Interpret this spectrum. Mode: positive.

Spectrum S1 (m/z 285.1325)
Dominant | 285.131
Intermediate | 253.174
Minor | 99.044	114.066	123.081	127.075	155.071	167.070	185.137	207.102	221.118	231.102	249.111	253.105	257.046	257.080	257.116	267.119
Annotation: Ion formula probably C14H21O6+. Another ion of the same compound would help confirm this. Elutes at 262 s.

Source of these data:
Source given for the study: environmental samples
Mass spectrometer: LTQ Orbitrap Elite
Study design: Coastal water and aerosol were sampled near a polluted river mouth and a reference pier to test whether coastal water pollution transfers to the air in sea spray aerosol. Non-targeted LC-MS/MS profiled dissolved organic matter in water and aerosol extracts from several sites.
Latitude and longitude as deposited: 32.63 N, 117.14 W
Material: aerosol
Setting: coastal air
Method: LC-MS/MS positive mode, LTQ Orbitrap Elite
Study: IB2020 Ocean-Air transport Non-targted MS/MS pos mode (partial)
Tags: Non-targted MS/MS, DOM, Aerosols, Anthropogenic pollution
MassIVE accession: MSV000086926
